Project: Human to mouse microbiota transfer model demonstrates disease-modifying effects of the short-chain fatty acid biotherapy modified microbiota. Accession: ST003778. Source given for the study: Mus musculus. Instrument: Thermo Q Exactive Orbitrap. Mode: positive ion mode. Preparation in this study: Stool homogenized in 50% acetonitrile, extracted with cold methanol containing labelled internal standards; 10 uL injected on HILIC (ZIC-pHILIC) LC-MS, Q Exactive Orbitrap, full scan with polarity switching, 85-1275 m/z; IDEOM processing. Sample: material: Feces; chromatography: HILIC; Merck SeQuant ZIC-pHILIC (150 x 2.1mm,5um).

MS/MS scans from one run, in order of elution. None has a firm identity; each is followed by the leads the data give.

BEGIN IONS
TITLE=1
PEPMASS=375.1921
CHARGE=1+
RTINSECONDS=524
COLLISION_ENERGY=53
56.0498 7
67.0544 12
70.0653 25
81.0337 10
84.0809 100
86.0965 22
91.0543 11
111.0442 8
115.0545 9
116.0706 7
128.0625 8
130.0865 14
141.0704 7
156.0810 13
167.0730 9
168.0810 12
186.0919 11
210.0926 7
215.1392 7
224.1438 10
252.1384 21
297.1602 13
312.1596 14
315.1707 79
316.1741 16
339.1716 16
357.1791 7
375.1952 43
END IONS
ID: Likely formula C20H26N2O5 ([M+H]+, ion C20H27N2O5+). This scan alone may not settle the call. (p = 0.87).
Peak formulas, by exact mass: 56.0498 C3H6N+; 67.0544 C5H7+; 70.0653 C4H8N+; 81.0337 C5H5O+; 84.0809 C5H10N+; 86.0965 C5H12N+; 91.0543 C7H7+; 111.0442 C6H7O2+; 115.0545 C9H7+; 116.0706 C5H10NO2+; 130.0865 C6H12NO2+; 141.0704 C11H9+; 156.0810 C11H10N+; 168.0810 C12H10N+; 186.0919 C12H12NO+; 210.0926 C14H12NO+; 215.1392 C10H19N2O3+; 224.1438 C16H18N+; 252.1384 C17H18NO+; 297.1602 C18H21N2O2+; 312.1596 C19H22NO3+; 315.1707 C18H23N2O3+; 339.1716 C20H23N2O3+; 375.1952 C20H27N2O5+ precursor

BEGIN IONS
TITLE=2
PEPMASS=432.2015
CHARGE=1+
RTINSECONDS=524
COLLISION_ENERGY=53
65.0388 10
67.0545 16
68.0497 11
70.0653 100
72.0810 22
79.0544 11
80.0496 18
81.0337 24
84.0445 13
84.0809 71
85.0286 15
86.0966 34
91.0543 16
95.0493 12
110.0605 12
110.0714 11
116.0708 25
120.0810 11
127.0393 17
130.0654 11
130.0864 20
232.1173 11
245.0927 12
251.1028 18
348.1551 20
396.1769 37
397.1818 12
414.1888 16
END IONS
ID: By mass alone: 130.0864 C6H12NO2+, 130.0654 C9H8N+, 127.0393 C6H7O3+, 120.0810 C8H10N+, 116.0708 C5H10NO2+, 110.0714 C5H8N3+, 110.0605 C6H8NO+, 95.0493 C6H7O+, 91.0543 C7H7+, 86.0966 C5H12N+, 85.0286 C4H5O2+, 84.0809 C5H10N+, 84.0445 C4H6NO+, 81.0337 C5H5O+, 80.0496 C5H6N+, 79.0544 C6H7+, 72.0810 C4H10N+, 70.0653 C4H8N+, 68.0497 C4H6N+, 67.0545 C5H7+, 65.0388 C5H5+. No confident formula. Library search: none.

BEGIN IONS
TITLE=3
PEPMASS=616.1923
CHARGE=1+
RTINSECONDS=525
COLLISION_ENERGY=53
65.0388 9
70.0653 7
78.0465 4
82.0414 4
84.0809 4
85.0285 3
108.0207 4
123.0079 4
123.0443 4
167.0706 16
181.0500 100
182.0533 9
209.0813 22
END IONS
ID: By mass alone: 167.0706 C9H11O3+, 70.0653 C4H8N+, 65.0388 C5H5+. No confident formula. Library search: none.

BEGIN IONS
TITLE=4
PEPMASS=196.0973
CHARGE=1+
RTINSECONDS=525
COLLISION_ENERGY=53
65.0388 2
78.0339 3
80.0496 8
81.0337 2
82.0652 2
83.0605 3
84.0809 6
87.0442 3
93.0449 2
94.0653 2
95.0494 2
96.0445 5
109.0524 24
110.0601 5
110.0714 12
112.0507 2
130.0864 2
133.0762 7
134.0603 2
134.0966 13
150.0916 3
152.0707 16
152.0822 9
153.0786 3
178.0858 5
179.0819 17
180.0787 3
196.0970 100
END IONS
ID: Ion formula probably C10H14NO3+. The call may need more than this one scan. (p = 0.81).
Peak formulas, by exact mass: 65.0388 C5H5+; 78.0339 C5H4N+; 80.0496 C5H6N+; 81.0337 C5H5O+; 82.0652 C5H8N+; 84.0809 C5H10N+; 87.0442 C4H7O2+; 94.0653 C6H8N+; 95.0494 C6H7O+; 96.0445 C5H6NO+; 109.0524 C6H7NO+•; 110.0601 C6H8NO+; 130.0864 C6H12NO2+; 134.0603 C8H8NO+; 134.0966 C9H12N+; 150.0916 C9H12NO+; 152.0707 C8H10NO2+; 153.0786 C8H11NO2+•; 178.0858 C10H12NO2+; 180.0787 C10H12O3+•; 196.0970 C10H14NO3+ precursor

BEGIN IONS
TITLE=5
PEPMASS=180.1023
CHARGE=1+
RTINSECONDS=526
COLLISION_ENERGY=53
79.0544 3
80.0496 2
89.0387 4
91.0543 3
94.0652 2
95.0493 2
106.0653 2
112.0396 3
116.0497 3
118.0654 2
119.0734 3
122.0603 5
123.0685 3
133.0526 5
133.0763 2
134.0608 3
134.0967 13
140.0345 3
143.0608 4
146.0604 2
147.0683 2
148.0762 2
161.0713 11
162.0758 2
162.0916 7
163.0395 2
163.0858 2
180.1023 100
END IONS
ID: Likely formula C10H13NO2 ([M+H]+, ion C10H14NO2+). (p = 0.84).
Peak formulas, by exact mass: 79.0544 C6H7+; 80.0496 C5H6N+; 89.0387 C7H5+; 91.0543 C7H7+; 94.0652 C6H8N+; 95.0493 C6H7O+; 106.0653 C7H8N+; 112.0396 C5H6NO2+; 116.0497 C8H6N+; 118.0654 C8H8N+; 119.0734 C8H9N+•; 122.0603 C7H8NO+; 123.0685 C7H9NO+•; 133.0526 C8H7NO+•; 134.0608 C8H8NO+; 134.0967 C9H12N+; 146.0604 C9H8NO+; 147.0683 C9H9NO+•; 148.0762 C9H10NO+; 162.0916 C10H12NO+; 180.1023 C10H14NO2+ precursor

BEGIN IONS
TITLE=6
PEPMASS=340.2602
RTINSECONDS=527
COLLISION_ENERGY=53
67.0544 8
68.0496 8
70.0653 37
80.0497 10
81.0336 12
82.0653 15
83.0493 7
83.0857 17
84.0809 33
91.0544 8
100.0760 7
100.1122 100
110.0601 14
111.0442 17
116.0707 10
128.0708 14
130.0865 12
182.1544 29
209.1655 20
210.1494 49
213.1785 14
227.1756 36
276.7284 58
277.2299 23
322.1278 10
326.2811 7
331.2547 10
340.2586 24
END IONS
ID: By mass alone: 130.0865 C6H12NO2+, 128.0708 C6H10NO2+, 116.0707 C5H10NO2+, 111.0442 C6H7O2+, 110.0601 C6H8NO+, 100.1122 C6H14N+, 100.0760 C5H10NO+, 91.0544 C7H7+, 84.0809 C5H10N+, 83.0857 C6H11+, 83.0493 C5H7O+, 82.0653 C5H8N+, 81.0336 C5H5O+, 80.0497 C5H6N+, 70.0653 C4H8N+, 68.0496 C4H6N+, 67.0544 C5H7+. No confident formula. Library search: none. The spectrum may be mixed.

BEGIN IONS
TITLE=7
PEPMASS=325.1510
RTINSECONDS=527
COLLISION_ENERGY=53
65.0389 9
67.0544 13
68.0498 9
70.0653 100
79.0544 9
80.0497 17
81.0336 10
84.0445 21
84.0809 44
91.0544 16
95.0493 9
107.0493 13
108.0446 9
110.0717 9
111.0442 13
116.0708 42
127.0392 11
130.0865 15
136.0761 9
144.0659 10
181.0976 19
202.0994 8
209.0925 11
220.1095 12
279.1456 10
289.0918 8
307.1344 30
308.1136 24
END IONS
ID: Candidate ion formulas, none certain: C14H21N4O5+ (88% of fragment height). The first would be C14H20N4O5 as [M+H]+. Under C14H21N4O5+: fragments: 279.1456 C13H19N4O3+, 209.0925 C10H13N2O3+, 181.0976 C9H13N2O2+, 144.0659 C6H10NO3+, 136.0761 C8H10NO+, 130.0865 C6H12NO2+, 127.0392 C6H7O3+, 116.0708 C5H10NO2+, 111.0442 C6H7O2+, 110.0717 C5H8N3+, 108.0446 C6H6NO+, 107.0493 C7H7O+, 95.0493 C6H7O+, 91.0544 C7H7+, 84.0809 C5H10N+, 84.0445 C4H6NO+, 81.0336 C5H5O+, 80.0497 C5H6N+, 79.0544 C6H7+, 70.0653 C4H8N+, 68.0498 C4H6N+, 67.0544 C5H7+, 65.0389 C5H5+. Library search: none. The spectrum may be mixed.

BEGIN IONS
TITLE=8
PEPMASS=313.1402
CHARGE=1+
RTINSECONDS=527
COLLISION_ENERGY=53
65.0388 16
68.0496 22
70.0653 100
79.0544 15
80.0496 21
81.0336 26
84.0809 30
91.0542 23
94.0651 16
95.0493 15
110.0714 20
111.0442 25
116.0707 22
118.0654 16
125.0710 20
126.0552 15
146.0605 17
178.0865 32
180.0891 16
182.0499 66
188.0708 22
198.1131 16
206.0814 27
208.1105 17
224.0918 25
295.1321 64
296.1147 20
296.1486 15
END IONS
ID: By mass alone: 126.0552 C6H8NO2+, 125.0710 C6H9N2O+, 118.0654 C8H8N+, 116.0707 C5H10NO2+, 111.0442 C6H7O2+, 110.0714 C5H8N3+, 95.0493 C6H7O+, 94.0651 C6H8N+, 91.0542 C7H7+, 84.0809 C5H10N+, 81.0336 C5H5O+, 80.0496 C5H6N+, 79.0544 C6H7+, 70.0653 C4H8N+, 68.0496 C4H6N+, 65.0388 C5H5+. No confident formula. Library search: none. The spectrum may be mixed.

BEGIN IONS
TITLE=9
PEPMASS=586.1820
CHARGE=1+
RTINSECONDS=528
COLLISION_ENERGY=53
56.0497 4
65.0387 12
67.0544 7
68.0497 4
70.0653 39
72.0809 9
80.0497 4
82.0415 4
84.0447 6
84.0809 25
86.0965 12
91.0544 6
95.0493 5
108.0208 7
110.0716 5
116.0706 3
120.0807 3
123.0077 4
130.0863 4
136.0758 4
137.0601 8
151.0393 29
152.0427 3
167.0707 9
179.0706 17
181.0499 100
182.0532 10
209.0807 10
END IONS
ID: By mass alone: 167.0707 C9H11O3+, 137.0601 C8H9O2+, 95.0493 C6H7O+, 91.0544 C7H7+, 86.0965 C5H12N+, 84.0809 C5H10N+, 84.0447 C4H6NO+, 72.0809 C4H10N+, 70.0653 C4H8N+, 67.0544 C5H7+, 65.0387 C5H5+. No confident formula. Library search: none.

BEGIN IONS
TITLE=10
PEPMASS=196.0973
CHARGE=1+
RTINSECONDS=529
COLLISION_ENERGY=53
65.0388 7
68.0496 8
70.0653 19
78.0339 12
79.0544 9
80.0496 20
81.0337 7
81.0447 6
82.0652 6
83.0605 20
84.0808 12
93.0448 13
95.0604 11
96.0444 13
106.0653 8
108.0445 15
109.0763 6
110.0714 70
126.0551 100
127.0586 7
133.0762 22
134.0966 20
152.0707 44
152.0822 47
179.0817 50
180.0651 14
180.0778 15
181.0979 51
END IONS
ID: By mass alone: 152.0822 C7H10N3O+, 152.0707 C8H10NO2+, 134.0966 C9H12N+, 133.0762 C8H9N2+, 126.0551 C6H8NO2+, 108.0445 C6H6NO+, 106.0653 C7H8N+, 96.0444 C5H6NO+, 84.0808 C5H10N+, 82.0652 C5H8N+, 81.0337 C5H5O+, 80.0496 C5H6N+, 79.0544 C6H7+, 78.0339 C5H4N+, 70.0653 C4H8N+, 68.0496 C4H6N+, 65.0388 C5H5+. No confident formula. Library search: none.

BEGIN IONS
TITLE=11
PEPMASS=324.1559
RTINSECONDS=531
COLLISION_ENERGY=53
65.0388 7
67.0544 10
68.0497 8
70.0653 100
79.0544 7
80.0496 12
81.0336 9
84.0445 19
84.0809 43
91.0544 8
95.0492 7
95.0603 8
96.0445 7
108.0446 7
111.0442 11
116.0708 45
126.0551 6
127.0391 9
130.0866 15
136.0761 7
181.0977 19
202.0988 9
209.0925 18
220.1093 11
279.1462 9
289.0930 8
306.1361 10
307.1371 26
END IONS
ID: Likely formula C15H21N3O5 ([M+H]+, ion C15H22N3O5+). (p = 0.77) The spectrum may be mixed.
Peak formulas, by exact mass: 65.0388 C5H5+; 67.0544 C5H7+; 68.0497 C4H6N+; 70.0653 C4H8N+; 79.0544 C6H7+; 80.0496 C5H6N+; 81.0336 C5H5O+; 84.0445 C4H6NO+; 84.0809 C5H10N+; 91.0544 C7H7+; 95.0492 C6H7O+; 95.0603 C5H7N2+; 96.0445 C5H6NO+; 108.0446 C6H6NO+; 111.0442 C6H7O2+; 116.0708 C5H10NO2+; 126.0551 C6H8NO2+; 127.0391 C6H7O3+; 130.0866 C6H12NO2+; 136.0761 C8H10NO+; 181.0977 C9H13N2O2+; 209.0925 C10H13N2O3+; 220.1093 C11H14N3O2+
Ranked candidates for C15H21N3O5 [M+H]+: O=C1CCC(C(=O)N2CCCC2C(=O)N2CCCC2C(=O)O)N1 (in silico), p=15%; other, p=85%

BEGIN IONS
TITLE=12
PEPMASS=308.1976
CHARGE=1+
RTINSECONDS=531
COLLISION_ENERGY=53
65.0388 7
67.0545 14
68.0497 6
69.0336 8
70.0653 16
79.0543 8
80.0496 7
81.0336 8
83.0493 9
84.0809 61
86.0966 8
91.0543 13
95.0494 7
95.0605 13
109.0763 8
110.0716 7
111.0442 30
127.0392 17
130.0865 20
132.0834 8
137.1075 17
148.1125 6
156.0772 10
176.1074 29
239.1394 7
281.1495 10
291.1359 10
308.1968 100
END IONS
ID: Ion formula probably C16H26N3O3+. (p = 0.59) The spectrum may be mixed.
Peak formulas, by exact mass: 65.0388 C5H5+; 67.0545 C5H7+; 68.0497 C4H6N+; 69.0336 C4H5O+; 70.0653 C4H8N+; 79.0543 C6H7+; 80.0496 C5H6N+; 81.0336 C5H5O+; 83.0493 C5H7O+; 84.0809 C5H10N+; 86.0966 C5H12N+; 91.0543 C7H7+; 95.0494 C6H7O+; 95.0605 C5H7N2+; 109.0763 C6H9N2+; 110.0716 C5H8N3+; 111.0442 C6H7O2+; 127.0392 C6H7O3+; 130.0865 C6H12NO2+; 137.1075 C8H13N2+; 148.1125 C10H14N+; 156.0772 C6H10N3O2+; 176.1074 C11H14NO+; 239.1394 C12H19N2O3+; 308.1968 C16H26N3O3+ precursor

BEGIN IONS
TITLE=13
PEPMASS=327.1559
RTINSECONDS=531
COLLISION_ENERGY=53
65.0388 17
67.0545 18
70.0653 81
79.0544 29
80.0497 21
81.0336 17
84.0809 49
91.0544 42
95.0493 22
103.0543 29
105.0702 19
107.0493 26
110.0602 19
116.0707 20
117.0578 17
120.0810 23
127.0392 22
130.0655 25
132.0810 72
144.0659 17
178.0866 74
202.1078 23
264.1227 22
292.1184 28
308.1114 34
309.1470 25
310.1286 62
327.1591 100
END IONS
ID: Losses from the precursor: NH3 to 310.1286, H2O + NH3 to 292.1184. Candidate ion formulas, none certain: C15H23N2O6+ (91% of fragment height). The first would be C15H22N2O6 as [M+H]+. Under C15H23N2O6+: peaks explained: 310.1286 C15H20NO6+, 292.1184 C15H18NO5+, 264.1227 C14H18NO4+, 202.1078 C9H16NO4+, 178.0866 C10H12NO2+, 144.0659 C6H10NO3+, 132.0810 C9H10N+, 130.0655 C9H8N+, 127.0392 C6H7O3+, 120.0810 C8H10N+, 116.0707 C5H10NO2+, 110.0602 C6H8NO+, 107.0493 C7H7O+, 105.0702 C8H9+, 103.0543 C8H7+, 95.0493 C6H7O+, 91.0544 C7H7+, 84.0809 C5H10N+, 81.0336 C5H5O+, 80.0497 C5H6N+, 79.0544 C6H7+, 70.0653 C4H8N+, 67.0545 C5H7+, 65.0388 C5H5+. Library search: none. The spectrum may be mixed.

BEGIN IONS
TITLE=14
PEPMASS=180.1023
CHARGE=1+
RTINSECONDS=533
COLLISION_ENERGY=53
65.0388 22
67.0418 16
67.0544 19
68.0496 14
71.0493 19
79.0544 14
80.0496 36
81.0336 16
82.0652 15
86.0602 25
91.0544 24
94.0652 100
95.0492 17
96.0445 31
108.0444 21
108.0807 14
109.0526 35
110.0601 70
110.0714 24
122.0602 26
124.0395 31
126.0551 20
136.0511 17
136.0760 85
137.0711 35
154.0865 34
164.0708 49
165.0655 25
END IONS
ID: Likely formula C10H13NO2 ([M+H]+, ion C10H14NO2+). (p = 0.72).
Peak formulas, by exact mass: 65.0388 C5H5+; 67.0544 C5H7+; 68.0496 C4H6N+; 71.0493 C4H7O+; 79.0544 C6H7+; 80.0496 C5H6N+; 81.0336 C5H5O+; 82.0652 C5H8N+; 86.0602 C4H8NO+; 91.0544 C7H7+; 94.0652 C6H8N+; 95.0492 C6H7O+; 96.0445 C5H6NO+; 108.0444 C6H6NO+; 108.0807 C7H10N+; 109.0526 C6H7NO+•; 110.0601 C6H8NO+; 122.0602 C7H8NO+; 124.0395 C6H6NO2+; 126.0551 C6H8NO2+; 136.0760 C8H10NO+; 154.0865 C8H12NO2+; 164.0708 C9H10NO2+

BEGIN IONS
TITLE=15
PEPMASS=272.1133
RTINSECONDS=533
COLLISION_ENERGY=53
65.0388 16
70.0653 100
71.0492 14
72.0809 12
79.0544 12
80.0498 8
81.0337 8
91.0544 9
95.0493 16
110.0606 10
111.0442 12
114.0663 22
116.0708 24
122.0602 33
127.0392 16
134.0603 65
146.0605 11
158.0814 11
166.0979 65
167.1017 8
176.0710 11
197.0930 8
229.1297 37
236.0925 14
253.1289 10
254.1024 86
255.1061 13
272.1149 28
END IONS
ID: Ion formula probably C12H18NO6+. The call may need more than this one scan. (p = 0.84).
Peak formulas, by exact mass: 65.0388 C5H5+; 70.0653 C4H8N+; 71.0492 C4H7O+; 72.0809 C4H10N+; 79.0544 C6H7+; 80.0498 C5H6N+; 81.0337 C5H5O+; 91.0544 C7H7+; 95.0493 C6H7O+; 110.0606 C6H8NO+; 111.0442 C6H7O2+; 116.0708 C5H10NO2+; 122.0602 C7H8NO+; 127.0392 C6H7O3+; 134.0603 C8H8NO+; 146.0605 C9H8NO+; 158.0814 C7H12NO3+; 176.0710 C10H10NO2+; 236.0925 C12H14NO4+; 254.1024 C12H16NO5+; 272.1149 C12H18NO6+ precursor
